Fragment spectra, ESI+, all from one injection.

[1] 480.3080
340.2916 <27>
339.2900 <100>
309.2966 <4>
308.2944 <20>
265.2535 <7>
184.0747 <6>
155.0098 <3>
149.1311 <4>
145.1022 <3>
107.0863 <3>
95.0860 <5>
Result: The ion is C23H47NO7P+. Likely class: Glycerophospholipids. A better scan would help confirm this. Eluted at 356 s.
Fragment ions: m/z 95.0860 C7H11+; m/z 184.0747 C12H10NO+; m/z 265.2535 C18H33O+; m/z 308.2944 C20H38NO+; m/z 339.2900 C21H39O3+

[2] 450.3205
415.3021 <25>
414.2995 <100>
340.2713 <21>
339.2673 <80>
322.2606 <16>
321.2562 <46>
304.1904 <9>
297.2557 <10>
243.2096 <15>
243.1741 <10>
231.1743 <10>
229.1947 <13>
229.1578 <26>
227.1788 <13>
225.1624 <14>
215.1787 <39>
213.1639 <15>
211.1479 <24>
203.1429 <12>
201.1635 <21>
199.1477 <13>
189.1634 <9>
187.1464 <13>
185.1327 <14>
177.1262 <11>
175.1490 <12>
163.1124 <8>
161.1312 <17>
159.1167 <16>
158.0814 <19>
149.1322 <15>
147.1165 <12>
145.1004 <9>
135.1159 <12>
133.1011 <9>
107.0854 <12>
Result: [M+H]+ of C26H43NO5, probably Glycoursodeoxycholic acid, CC(CCC(=O)NCC(=O)O)C1CCC2C3C(O)CC4CC(O)CCC4(C)C3CCC12C. Eluted at 302 s.
Chance of each structure for C26H43NO5 [M+H]+: 0.82 Glycoursodeoxycholic acid, CC(CCC(=O)NCC(=O)O)C1CCC2C3C(O)CC4CC(O)CCC4(C)C3CCC12C; 0.03 glycodeoxycholic acid, CC(CCC(=O)NCC(=O)O)C1CCC2C3CCC4CC(O)CCC4(C)C3CC(O)C12C; 0.15 none of these
Fragment ions: m/z 107.0854 C8H11+; m/z 133.1011 C10H13+; m/z 135.1159 C10H15+; m/z 145.1004 C11H13+; m/z 147.1165 C11H15+; m/z 149.1322 C11H17+; m/z 158.0814 C7H12NO3+; m/z 159.1167 C12H15+; m/z 163.1124 C11H15O+; m/z 175.1490 C13H19+; m/z 185.1327 C14H17+; m/z 189.1634 C14H21+; m/z 199.1477 C15H19+; m/z 201.1635 C15H21+; m/z 203.1429 C14H19O+; m/z 211.1479 C16H19+; m/z 213.1639 C16H21+; m/z 215.1787 C16H23+; m/z 227.1788 C17H23+; m/z 229.1578 C16H21O+; m/z 229.1947 C17H25+; m/z 231.1743 C16H23O+; m/z 243.1741 C17H23O+; m/z 243.2096 C18H27+; m/z 304.1904 C18H26NO3+; m/z 321.2562 C24H33+; m/z 339.2673 C24H35O+; m/z 414.2995 C26H40NO3+

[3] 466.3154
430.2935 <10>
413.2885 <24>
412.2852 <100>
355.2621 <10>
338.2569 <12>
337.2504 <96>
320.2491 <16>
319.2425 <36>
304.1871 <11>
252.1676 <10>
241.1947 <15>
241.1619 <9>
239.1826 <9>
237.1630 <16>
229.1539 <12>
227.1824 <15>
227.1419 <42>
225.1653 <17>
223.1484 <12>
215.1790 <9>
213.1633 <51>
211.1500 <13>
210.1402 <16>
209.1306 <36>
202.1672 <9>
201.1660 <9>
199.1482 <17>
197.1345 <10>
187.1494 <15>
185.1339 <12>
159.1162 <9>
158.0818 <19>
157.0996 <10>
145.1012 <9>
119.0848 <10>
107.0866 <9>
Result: [M+H]+ of C26H43NO6, probably glycocholic acid, CC(CCC(=O)NCC(=O)O)C1CCC2C3C(O)CC4CC(O)CCC4(C)C3CC(O)C12C. Eluted at 268 s.
Chance of each structure for C26H43NO6 [M+H]+: 0.87 glycocholic acid, CC(CCC(=O)NCC(=O)O)C1CCC2C3C(O)CC4CC(O)CCC4(C)C3CC(O)C12C; 0.13 none of these
Fragment ions: m/z 119.0848 C9H11+; m/z 145.1012 C11H13+; m/z 158.0818 C7H12NO3+; m/z 159.1162 C12H15+; m/z 199.1482 C15H19+; m/z 210.1402 C16H18+•; m/z 213.1633 C16H21+; m/z 215.1790 C16H23+; m/z 223.1484 C17H19+; m/z 227.1419 C16H19O+; m/z 237.1630 C18H21+; m/z 241.1947 C18H25+; m/z 319.2425 C24H31+; m/z 320.2491 C24H32+•; m/z 355.2621 C24H35O2+; m/z 412.2852 C26H38NO3+; m/z 430.2935 C26H40NO4+

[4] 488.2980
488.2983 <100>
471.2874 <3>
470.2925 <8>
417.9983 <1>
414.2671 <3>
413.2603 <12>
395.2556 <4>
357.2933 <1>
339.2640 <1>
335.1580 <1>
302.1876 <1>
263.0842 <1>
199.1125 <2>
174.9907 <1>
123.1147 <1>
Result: The ion is C26H43NNaO6+. A better scan would help confirm this. Eluted at 270 s.

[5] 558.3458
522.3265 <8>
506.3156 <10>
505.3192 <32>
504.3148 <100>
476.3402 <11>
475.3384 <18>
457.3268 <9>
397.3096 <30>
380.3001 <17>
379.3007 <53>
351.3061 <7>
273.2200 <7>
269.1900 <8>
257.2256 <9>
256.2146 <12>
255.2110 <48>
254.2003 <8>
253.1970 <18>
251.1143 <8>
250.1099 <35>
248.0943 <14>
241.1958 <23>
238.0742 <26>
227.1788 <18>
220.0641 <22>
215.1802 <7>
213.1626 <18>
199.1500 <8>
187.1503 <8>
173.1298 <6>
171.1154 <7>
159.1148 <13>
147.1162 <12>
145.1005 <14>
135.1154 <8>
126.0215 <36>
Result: [M+H]+ of C29H51NO7S; a weak lead is CC(CCCC(C)C1CCC2C3C(O)CC4CC(O)CCC4(C)C3CC(O)C12C)C(=O)NCCS(=O)(=O)O or something close to it. Eluted at 285 s.
Chance of each structure for C29H51NO7S [M+H]+: 0.06 CC(CCC(O)C(C)C1CCC2C3CCC4CC(O)CCC4(C)C3CC(O)C12C)C(=O)NCCS(=O)(=O)O (in silico); 0.04 CC(CCC(O)C(C)C1CCC2C3C(O)CC4CC(O)CCC4(C)C3CCC12C)C(=O)NCCS(=O)(=O)O (in silico); 0.03 CC(CCCC(C)C1CCC2C3C(O)CC4CC(O)CCC4(C)C3CC(O)C12C)C(=O)NCCS(=O)(=O)O; 0.87 none of these
Fragment ions: m/z 126.0215 C2H8NO3S+; m/z 145.1005 C11H13+; m/z 147.1162 C11H15+; m/z 215.1802 C16H23+; m/z 220.0641 C8H14NO4S+; m/z 227.1788 C17H23+; m/z 238.0742 C8H16NO5S+; m/z 241.1958 C18H25+; m/z 248.0943 C10H18NO4S+; m/z 250.1099 C10H20NO4S+; m/z 255.2110 C19H27+; m/z 257.2256 C19H29+; m/z 269.1900 C19H25O+; m/z 273.2200 C19H29O+; m/z 379.3007 C27H39O+; m/z 380.3001 C19H42NO6+; m/z 397.3096 C27H41O2+; m/z 476.3402 C25H50NO5S+; m/z 504.3148 C29H46NO4S+; m/z 506.3156 C25H48NO7S+; m/z 522.3265 C29H48NO5S+

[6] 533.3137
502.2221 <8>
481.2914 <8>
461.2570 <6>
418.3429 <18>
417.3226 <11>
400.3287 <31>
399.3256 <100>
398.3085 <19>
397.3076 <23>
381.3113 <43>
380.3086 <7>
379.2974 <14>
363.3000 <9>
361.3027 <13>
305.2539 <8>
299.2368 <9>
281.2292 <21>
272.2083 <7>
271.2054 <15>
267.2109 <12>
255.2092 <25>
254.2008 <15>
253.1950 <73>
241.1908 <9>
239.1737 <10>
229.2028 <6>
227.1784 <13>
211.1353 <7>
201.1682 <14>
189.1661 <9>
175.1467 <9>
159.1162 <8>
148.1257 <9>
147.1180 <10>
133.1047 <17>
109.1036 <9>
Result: The ion is C27H49O8S+. Eluted at 280 s.

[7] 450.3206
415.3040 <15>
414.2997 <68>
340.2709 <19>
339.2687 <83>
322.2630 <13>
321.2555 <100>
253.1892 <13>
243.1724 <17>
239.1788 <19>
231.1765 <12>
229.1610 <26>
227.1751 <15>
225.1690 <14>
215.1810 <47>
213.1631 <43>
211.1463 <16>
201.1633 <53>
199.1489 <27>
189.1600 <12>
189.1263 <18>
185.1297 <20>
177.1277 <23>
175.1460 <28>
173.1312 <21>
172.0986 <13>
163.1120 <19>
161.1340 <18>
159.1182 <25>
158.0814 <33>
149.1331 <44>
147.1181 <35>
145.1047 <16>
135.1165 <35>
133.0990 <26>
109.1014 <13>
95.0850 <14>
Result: The ion is C26H44NO5+. Eluted at 273 s.

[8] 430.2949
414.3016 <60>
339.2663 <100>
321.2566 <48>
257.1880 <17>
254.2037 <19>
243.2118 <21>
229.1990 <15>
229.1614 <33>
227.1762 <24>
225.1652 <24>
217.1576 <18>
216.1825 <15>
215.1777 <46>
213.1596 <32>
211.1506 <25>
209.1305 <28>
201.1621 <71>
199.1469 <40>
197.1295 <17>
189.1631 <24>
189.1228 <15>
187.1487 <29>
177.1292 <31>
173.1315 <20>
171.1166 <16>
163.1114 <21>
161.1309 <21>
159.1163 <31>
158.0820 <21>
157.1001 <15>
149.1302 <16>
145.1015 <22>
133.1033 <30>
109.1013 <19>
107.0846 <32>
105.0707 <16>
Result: The ion is C26H40NO4+. A better scan would help confirm this. Eluted at 271 s.

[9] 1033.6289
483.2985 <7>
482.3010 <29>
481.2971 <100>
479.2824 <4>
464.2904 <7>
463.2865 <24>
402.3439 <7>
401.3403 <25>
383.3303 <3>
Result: Ion formula probably C54H97O14S2+. Eluted at 307 s.
Fragment ions: m/z 401.3403 C27H45O2+; m/z 463.2865 C27H43O4S+; m/z 479.2824 C27H43O5S+; m/z 483.2985 C23H47O8S+

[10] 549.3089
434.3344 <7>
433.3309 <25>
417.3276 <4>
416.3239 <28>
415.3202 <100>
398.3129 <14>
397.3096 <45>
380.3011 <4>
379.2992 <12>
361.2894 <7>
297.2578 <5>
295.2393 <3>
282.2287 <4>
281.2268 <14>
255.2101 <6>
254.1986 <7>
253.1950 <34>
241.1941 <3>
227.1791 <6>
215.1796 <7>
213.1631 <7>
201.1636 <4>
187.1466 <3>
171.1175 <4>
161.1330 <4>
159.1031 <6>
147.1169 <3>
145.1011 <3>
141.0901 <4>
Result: The ion is C27H49O9S+. A better scan would help confirm this. Eluted at 260 s.

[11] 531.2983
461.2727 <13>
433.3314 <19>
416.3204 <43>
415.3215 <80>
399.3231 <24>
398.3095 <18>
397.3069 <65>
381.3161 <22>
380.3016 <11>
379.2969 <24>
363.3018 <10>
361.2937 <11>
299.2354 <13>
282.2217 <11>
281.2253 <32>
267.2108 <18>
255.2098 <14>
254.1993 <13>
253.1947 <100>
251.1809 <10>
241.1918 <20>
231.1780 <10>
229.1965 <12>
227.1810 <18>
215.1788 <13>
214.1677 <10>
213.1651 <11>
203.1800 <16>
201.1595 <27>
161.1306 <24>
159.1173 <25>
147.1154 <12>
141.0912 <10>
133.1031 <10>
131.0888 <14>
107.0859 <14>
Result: The ion is C27H47O8S+. A better scan would help confirm this. Eluted at 261 s.

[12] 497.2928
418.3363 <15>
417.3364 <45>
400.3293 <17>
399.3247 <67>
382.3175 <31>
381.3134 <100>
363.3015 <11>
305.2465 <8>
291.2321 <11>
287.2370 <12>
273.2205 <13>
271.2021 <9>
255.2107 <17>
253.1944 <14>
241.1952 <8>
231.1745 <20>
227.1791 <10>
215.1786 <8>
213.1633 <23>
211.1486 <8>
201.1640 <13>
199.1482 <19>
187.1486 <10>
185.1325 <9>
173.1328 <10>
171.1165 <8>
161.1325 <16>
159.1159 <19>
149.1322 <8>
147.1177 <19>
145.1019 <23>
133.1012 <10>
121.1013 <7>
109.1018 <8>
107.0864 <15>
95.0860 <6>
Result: The ion is C27H45O6S+. Eluted at 283 s.
Fragment ions: m/z 95.0860 C7H11+; m/z 107.0864 C8H11+; m/z 109.1018 C8H13+; m/z 121.1013 C9H13+; m/z 133.1012 C10H13+; m/z 145.1019 C11H13+; m/z 147.1177 C11H15+; m/z 149.1322 C11H17+; m/z 159.1159 C12H15+; m/z 161.1325 C12H17+; m/z 171.1165 C13H15+; m/z 173.1328 C13H17+; m/z 185.1325 C14H17+; m/z 187.1486 C14H19+; m/z 199.1482 C15H19+; m/z 201.1640 C15H21+; m/z 211.1486 C16H19+; m/z 213.1633 C16H21+; m/z 215.1786 C16H23+; m/z 227.1791 C17H23+; m/z 231.1745 C16H23O+; m/z 241.1952 C18H25+; m/z 253.1944 C19H25+; m/z 255.2107 C19H27+; m/z 273.2205 C19H29O+; m/z 287.2370 C20H31O+; m/z 291.2321 C19H31O2+; m/z 305.2465 C20H33O2+; m/z 399.3247 C27H43O2+; m/z 417.3364 C27H45O3+

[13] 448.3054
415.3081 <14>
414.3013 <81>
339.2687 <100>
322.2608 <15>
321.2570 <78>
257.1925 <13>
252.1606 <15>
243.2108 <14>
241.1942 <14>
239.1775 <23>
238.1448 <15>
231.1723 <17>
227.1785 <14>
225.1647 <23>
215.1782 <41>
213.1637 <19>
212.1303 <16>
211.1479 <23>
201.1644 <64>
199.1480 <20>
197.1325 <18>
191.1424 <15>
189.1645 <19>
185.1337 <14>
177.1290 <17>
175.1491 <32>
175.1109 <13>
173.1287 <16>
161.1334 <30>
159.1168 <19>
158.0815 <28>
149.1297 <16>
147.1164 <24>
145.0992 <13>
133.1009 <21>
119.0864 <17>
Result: [M+H-H2O]+ of C26H43NO6; a weak lead is glycocholic acid, CC(CCC(=O)NCC(=O)O)C1CCC2C3C(O)CC4CC(O)CCC4(C)C3CC(O)C12C or something close to it. Likely class: Steroids and steroid derivatives. Eluted at 270 s.
Fragment ions: m/z 119.0864 C9H11+; m/z 133.1009 C10H13+; m/z 147.1164 C11H15+; m/z 158.0815 C7H12NO3+; m/z 159.1168 C12H15+; m/z 161.1334 C12H17+; m/z 175.1109 C12H15O+; m/z 175.1491 C13H19+; m/z 189.1645 C14H21+; m/z 191.1424 C13H19O+; m/z 197.1325 C15H17+; m/z 199.1480 C15H19+; m/z 201.1644 C15H21+; m/z 211.1479 C16H19+; m/z 213.1637 C16H21+; m/z 227.1785 C17H23+; m/z 238.1448 C13H20NO3+; m/z 241.1942 C18H25+; m/z 243.2108 C18H27+; m/z 321.2570 C24H33+; m/z 339.2687 C24H35O+

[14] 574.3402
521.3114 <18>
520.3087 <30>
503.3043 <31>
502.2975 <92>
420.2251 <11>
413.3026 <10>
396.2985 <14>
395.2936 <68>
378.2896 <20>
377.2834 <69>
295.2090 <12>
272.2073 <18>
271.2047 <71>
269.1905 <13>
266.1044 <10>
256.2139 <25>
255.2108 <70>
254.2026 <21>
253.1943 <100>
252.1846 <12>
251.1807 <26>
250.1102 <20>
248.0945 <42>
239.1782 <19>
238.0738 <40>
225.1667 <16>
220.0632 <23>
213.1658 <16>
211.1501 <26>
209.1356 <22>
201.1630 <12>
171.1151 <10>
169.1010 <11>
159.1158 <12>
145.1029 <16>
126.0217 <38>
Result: Likely CC(CCC(O)C(C)C(=O)NCCS(=O)(=O)O)C1CCC2C3C(O)CC4CC(O)CCC4(C)C3CC(O)C12C or a close isomer (C29H51NO8S, [M+H]+). Eluted at 257 s.
Fragment ions: m/z 126.0217 C2H8NO3S+; m/z 159.1158 C12H15+; m/z 169.1010 C13H13+; m/z 201.1630 C15H21+; m/z 209.1356 C13H21S+; m/z 220.0632 C8H14NO4S+; m/z 225.1667 C14H25S+; m/z 238.0738 C8H16NO5S+; m/z 248.0945 C10H18NO4S+; m/z 250.1102 C10H20NO4S+; m/z 253.1943 C19H25+; m/z 254.2026 C19H26+•; m/z 255.2108 C19H27+; m/z 266.1044 C10H20NO5S+; m/z 269.1905 C19H25O+; m/z 271.2047 C19H27O+; m/z 295.2090 C18H31OS+; m/z 377.2834 C27H37O+; m/z 395.2936 C27H39O2+; m/z 502.2975 C29H44NO4S+; m/z 503.3043 C26H47O7S+; m/z 520.3087 C29H46NO5S+

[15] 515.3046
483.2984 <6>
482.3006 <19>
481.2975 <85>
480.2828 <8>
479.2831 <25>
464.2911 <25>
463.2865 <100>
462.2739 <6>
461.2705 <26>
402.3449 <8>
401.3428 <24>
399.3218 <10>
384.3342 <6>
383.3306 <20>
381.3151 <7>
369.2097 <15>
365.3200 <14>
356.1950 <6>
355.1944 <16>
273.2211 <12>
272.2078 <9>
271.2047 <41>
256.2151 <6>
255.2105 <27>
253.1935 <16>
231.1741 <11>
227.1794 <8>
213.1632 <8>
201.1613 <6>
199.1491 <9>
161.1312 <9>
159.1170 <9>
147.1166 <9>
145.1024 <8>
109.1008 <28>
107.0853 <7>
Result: The ion is C27H47O7S+. This ion alone may not settle the call. Eluted at 306 s.

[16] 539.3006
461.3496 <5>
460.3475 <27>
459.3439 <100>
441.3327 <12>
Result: Ion C27H48NaO7S+, likely [M+Na]+ of C27H48O7S; structure open. Eluted at 307 s.
Fragment ions: m/z 441.3327 C27H46NaO3+; m/z 459.3439 C27H48NaO4+

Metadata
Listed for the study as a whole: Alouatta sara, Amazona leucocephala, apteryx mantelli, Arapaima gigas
Acquired on: maXis
Sample: extract: methanol, 6x diluted; method: Kinetex Polar C18, qTOF maXis, positive mode
Title: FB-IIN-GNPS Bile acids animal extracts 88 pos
Tags: bile acids, animal extract
